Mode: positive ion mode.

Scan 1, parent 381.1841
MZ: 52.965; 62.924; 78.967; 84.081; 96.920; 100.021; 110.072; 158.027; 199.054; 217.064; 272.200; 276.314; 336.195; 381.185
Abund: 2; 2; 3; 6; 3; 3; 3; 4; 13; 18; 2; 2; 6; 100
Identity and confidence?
By mass alone: 84.081 C5H10N+. Formula candidates: C19H29N2O4S+, score 0.12. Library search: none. Eluted at 2.3 min.

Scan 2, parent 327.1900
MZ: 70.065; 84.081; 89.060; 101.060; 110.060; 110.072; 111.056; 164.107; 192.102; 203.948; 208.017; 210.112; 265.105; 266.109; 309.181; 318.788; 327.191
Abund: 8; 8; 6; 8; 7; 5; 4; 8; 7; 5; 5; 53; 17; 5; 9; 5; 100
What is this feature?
Best ion formula, uncertain: C16H27N2O5+. This scan alone may not settle the call. Estimated probability 0.70. Eluted at 2.3 min.
Peak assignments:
- 327.191: C16H27N2O5+ precursor
- 309.181: C16H25N2O4+ (H2O lost)
- 210.112: C11H16NO3+ (C5H11NO2 lost)
- 192.102: C11H14NO2+ (C5H13NO3 lost)
- 164.107: C10H14NO+ (C6H13NO4 lost)
- 111.056: C5H7N2O+
- 110.060: C6H8NO+
- 101.060: C5H9O2+
- 89.060: C4H9O2+
- 84.081: C5H10N+
- 70.065: C4H8N+

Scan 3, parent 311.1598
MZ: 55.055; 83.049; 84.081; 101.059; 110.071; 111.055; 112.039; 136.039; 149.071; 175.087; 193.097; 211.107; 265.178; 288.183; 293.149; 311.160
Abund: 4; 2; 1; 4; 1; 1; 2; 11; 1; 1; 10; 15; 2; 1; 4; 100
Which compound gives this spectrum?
Best ion formula, uncertain: C15H23N2O5+. This scan alone may not settle the call. Estimated probability 0.75. Eluted at 2.3 min.
Peak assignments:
- 311.160: C15H23N2O5+ precursor
- 293.149: C15H21N2O4+ (H2O lost)
- 211.107: C10H15N2O3+ (C5H8O2 lost)
- 193.097: C10H13N2O2+ (C5H10O3 lost)
- 149.071: C8H9N2O+ (C7H14O4 lost)
- 136.039: C7H6NO2+ (C8H17NO3 lost)
- 112.039: C5H6NO2+ (C10H17NO3 lost)
- 111.055: C5H7N2O+
- 101.059: C5H9O2+
- 84.081: C5H10N+
- 83.049: C5H7O+
- 55.055: C4H7+

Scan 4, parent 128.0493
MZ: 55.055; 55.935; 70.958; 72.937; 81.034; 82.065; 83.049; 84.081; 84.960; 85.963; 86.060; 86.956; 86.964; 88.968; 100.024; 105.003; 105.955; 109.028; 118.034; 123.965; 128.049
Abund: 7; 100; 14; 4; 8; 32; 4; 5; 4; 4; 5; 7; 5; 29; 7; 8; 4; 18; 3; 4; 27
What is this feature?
The ion is C9H6N+. Another ion of the same compound would help confirm this. Some main peaks are unassigned, so the spectrum may be mixed. Eluted at 2.3 min.

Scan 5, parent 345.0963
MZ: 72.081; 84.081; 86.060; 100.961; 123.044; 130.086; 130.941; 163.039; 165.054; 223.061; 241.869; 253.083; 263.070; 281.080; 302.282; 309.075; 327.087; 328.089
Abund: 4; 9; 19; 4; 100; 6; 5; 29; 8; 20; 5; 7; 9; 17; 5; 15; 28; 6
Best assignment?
Ion C18H17O7+, likely [M+H]+ of C18H16O7; structure open. Estimated probability 0.83. Eluted at 2.4 min.
Peak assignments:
- 327.087: C18H15O6+ (H2O lost)
- 309.075: C18H13O5+ (2 H2O lost)
- 281.080: C17H13O4+ (CH2O2 + H2O lost)
- 263.070: C17H11O3+ (CH6O4 lost)
- 223.061: C11H11O5+ (C7H6O2 lost)
- 165.054: C9H9O3+ (C9H8O4 lost)
- 163.039: C9H7O3+ (C9H10O4 lost)
- 123.044: C7H7O2+

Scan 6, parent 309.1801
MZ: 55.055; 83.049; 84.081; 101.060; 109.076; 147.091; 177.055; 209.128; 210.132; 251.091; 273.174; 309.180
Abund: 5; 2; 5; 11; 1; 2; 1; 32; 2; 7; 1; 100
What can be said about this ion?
Best ion formula, uncertain: C16H25N2O4+. Estimated probability 0.58. Eluted at 2.4 min.
Peak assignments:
- 309.180: C16H25N2O4+ precursor
- 209.128: C11H17N2O2+ (C5H8O2 lost)
- 177.055: C10H9O3+ (C6H16N2O lost)
- 147.091: C9H11N2+ (C7H14O4 lost)
- 101.060: C5H9O2+
- 84.081: C5H10N+
- 83.049: C5H7O+
- 55.055: C4H7+

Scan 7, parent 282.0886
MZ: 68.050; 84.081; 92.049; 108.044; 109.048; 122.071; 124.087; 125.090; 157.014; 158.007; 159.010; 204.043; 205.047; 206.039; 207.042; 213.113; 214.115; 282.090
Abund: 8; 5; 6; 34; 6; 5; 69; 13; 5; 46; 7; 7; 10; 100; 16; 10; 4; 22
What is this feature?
By mass alone: 124.087 C6H10N3+, 108.044 C6H6NO+, 92.049 C6H6N+, 84.081 C5H10N+, 68.050 C4H6N+. No formula scored well. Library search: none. Eluted at 2.4 min.

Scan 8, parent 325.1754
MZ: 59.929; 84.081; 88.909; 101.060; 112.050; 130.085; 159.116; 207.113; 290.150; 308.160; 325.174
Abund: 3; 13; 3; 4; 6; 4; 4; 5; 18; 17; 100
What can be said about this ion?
Best ion formula, uncertain: C16H25N2O5+. This scan alone may not settle the call. Eluted at 2.4 min.

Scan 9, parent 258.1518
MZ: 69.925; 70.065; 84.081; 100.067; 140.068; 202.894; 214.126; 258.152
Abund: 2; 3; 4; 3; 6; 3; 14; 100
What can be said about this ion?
By mass alone: 84.081 C5H10N+, 70.065 C4H8N+. No formula scored well. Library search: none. Eluted at 2.4 min.

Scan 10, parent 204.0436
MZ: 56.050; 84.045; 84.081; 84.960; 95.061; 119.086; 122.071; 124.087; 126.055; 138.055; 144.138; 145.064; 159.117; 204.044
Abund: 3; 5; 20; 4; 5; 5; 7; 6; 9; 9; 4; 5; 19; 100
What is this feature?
Ion C6H10N3O3S+, likely [M+H]+ of C6H9N3O3S; structure open. This scan alone may not settle the call. Estimated probability 0.80. Eluted at 2.4 min.
Peak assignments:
- 204.044: C6H10N3O3S+ precursor
- 126.055: C6H8NO2+ (H2N2OS lost)
- 124.087: C6H10N3+ (SO3 lost)
- 122.071: C6H8N3+ (H2O3S lost)
- 95.061: C5H7N2+ (CH3NO3S lost)
- 84.081: C5H10N+ (CN2O3S lost)
- 84.045: C4H6NO+ (C2H4N2O2S lost)
- 56.050: C3H6N+ (C3H4N2O3S lost)
Candidates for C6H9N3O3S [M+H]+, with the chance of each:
- 5% (4-amino-2-methylpyrimidin-5-yl)methanesulfonic acid, Cc1ncc(CS(=O)(=O)O)c(N)n1
- 5% (4,6-dimethylpyrimidin-2-yl)sulfamic acid, Cc1cc(C)nc(NS(=O)(=O)O)n1
- 90% not listed

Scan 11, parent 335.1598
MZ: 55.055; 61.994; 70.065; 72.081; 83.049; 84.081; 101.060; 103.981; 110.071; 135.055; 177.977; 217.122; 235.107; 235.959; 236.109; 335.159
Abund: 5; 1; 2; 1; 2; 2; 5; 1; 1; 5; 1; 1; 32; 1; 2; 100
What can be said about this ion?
Best ion formula, uncertain: C17H23N2O5+. This scan alone may not settle the call. Estimated probability 0.82. Eluted at 2.4 min.
Peak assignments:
- 335.159: C17H23N2O5+ precursor
- 235.107: C12H15N2O3+ (C5H8O2 lost)
- 135.055: C7H7N2O+
- 101.060: C5H9O2+
- 84.081: C5H10N+
- 83.049: C5H7O+
- 70.065: C4H8N+
- 55.055: C4H7+

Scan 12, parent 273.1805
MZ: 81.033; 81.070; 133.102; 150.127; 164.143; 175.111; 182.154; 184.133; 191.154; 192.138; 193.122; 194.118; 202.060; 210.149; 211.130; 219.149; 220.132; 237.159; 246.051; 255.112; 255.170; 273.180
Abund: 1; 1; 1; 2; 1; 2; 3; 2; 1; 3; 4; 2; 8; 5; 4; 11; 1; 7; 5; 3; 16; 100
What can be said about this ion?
Ion C13H25N2O4+, likely [M+H]+ of C13H24N2O4; structure open. Estimated probability 0.87. Eluted at 2.4 min.
Peak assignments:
- 273.180: C13H25N2O4+ precursor
- 255.170: C13H23N2O3+ (H2O lost)
- 237.159: C13H21N2O2+ (2 H2O lost)
- 220.132: C13H18NO2+ (2 H2O + NH3 lost)
- 219.149: C13H19N2O+ (3 H2O lost)
- 210.149: C12H20NO2+ (CH5NO2 lost)
- 194.118: C11H16NO2+ (C2H9NO2 lost)
- 193.122: C12H17O2+ (CH8N2O2 lost)
- 192.138: C12H18NO+ (CH7NO3 lost)
- 191.154: C12H19N2+ (CH6O4 lost)
- 184.133: C10H18NO2+ (C3H7NO2 lost)
- 182.154: C11H20NO+ (C2H5NO3 lost)
- 175.111: C12H15O+ (CH10N2O3 lost)
- 164.143: C11H18N+ (C2H7NO4 lost)
- 150.127: C10H16N+ (C3H9NO4 lost)
- 133.102: C10H13+ (C3H12N2O4 lost)
- 81.070: C6H9+ (C7H16N2O4 lost)
- 81.033: C5H5O+ (C8H20N2O3 lost)

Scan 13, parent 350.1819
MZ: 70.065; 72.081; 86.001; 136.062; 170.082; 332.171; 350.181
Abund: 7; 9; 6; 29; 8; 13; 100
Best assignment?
Mass differences fit H2O to 332.171. Formula candidates: C16H24N5O4+, score 0.75. If right, neutral C16H23N5O4, [M+H]+. If C16H24N5O4+: assigned ions: 332.171 C16H22N5O3+, 136.062 C5H6N5+, 72.081 C4H10N+, 70.065 C4H8N+. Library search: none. Eluted at 2.4 min.

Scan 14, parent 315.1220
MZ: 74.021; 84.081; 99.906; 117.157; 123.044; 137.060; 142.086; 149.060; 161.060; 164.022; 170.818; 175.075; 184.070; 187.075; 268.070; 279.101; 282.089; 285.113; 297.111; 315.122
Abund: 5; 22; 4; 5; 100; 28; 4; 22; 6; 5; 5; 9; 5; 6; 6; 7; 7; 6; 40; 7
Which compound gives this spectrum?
Mass differences fit H2O to 297.111. By mass alone: 137.060 C8H9O2+, 123.044 C7H7O2+, 84.081 C5H10N+. No formula scored well. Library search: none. Eluted at 2.4 min.

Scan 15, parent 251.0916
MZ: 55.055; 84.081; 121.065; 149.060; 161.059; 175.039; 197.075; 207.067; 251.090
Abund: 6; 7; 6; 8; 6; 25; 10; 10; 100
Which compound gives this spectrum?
By mass alone: 84.081 C5H10N+, 55.055 C4H7+. No formula scored well. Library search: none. Eluted at 2.4 min.

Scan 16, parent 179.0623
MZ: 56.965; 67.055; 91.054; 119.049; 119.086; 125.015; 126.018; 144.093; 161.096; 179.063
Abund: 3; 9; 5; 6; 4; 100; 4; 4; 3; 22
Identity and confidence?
Best ion formula, uncertain: C11H12Cl+. This scan alone may not settle the call. Estimated probability 0.68. Eluted at 2.4 min.
Peak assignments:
- 179.063: C11H12Cl+ precursor
- 125.015: C7H6Cl+ (C4H6 lost)
- 119.086: C9H11+ (C2HCl lost)
- 91.054: C7H7+ (C4H5Cl lost)
- 67.055: C5H7+ (C6H5Cl lost)

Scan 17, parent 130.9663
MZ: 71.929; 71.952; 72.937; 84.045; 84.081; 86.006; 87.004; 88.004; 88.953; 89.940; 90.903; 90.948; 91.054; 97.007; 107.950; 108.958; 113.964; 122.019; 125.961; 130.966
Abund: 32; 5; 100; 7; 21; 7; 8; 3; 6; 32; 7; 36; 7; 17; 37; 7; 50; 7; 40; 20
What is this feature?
Reads as inorganic or metal-containing ion. Estimated probability 0.80. Eluted at 2.4 min.

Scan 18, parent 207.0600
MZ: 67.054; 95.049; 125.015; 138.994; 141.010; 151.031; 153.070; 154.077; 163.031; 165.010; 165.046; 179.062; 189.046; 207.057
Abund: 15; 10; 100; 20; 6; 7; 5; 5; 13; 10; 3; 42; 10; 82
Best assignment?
By mass alone: 95.049 C6H7O+, 67.054 C5H7+. No formula scored well. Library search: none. Eluted at 2.5 min.

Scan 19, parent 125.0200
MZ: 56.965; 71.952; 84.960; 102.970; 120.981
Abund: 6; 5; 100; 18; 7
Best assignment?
Reads as inorganic or metal-containing ion. Estimated probability 0.80. Eluted at 2.5 min.

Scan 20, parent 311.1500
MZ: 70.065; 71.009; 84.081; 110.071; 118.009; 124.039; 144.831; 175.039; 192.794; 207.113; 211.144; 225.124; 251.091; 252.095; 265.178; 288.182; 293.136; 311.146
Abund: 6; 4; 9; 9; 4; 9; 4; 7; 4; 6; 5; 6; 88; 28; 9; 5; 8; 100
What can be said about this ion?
By mass alone: 124.039 C6H6NO2+, 110.071 C5H8N3+, 84.081 C5H10N+, 70.065 C4H8N+. No formula scored well. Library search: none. Eluted at 2.5 min.

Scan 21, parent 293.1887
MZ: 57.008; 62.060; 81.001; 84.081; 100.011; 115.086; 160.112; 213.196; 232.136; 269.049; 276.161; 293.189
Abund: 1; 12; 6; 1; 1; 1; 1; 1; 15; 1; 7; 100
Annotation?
Best ion formula, uncertain: C13H29N2O3S+. Estimated probability 0.76. Eluted at 2.5 min.
Peak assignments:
- 293.189: C13H29N2O3S+ precursor
- 232.136: C11H22NO2S+ (C2H7NO lost)
- 213.196: C12H25N2O+ (CH4O2S lost)
- 160.112: C11H14N+ (C2H15NO3S lost)
- 115.086: C5H11N2O+ (C8H18O2S lost)
- 84.081: C5H10N+
- 81.001: CH5O2S+
- 62.060: C2H8NO+

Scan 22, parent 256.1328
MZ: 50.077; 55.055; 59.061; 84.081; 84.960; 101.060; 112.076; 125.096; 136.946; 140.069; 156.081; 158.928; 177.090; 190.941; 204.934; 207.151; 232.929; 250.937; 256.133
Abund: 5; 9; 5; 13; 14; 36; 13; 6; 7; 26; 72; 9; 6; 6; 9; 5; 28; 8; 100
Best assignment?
Ion C16H18NO2+, likely [M]+ of C16H18NO2; structure open. Class: Pyridines and derivatives. This scan alone may not settle the call. Estimated probability 0.86. Eluted at 2.5 min.
Peak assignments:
- 256.133: C16H18NO2+ precursor
- 177.090: C11H13O2+ (C5H5N lost)
- 156.081: C11H10N+ (C5H8O2 lost)
- 125.096: C8H13O+ (C8H5NO lost)
- 112.076: C6H10NO+ (C10H8O lost)
- 101.060: C5H9O2+ (C11H9N lost)
- 84.081: C5H10N+ (C11H8O2 lost)
- 55.055: C4H7+
Candidates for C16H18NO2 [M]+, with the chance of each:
- 16% O=C(O)CCCC[n+]1ccc(-c2ccccc2)cc1 (in silico)
- 84% not listed

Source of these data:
Organism: Mus musculus
Mass spectrometer: Q Exactive
Material: stool
Time: surgery
Treatment: MV
Strain: C57BL/6N
Latitude and longitude as deposited: 42.06 N, 87.67 W
Extract: methanol-water (1:1)
Sleep: sleep deprivation
Method: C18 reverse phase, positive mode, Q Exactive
Study: ONR Primary - Stool
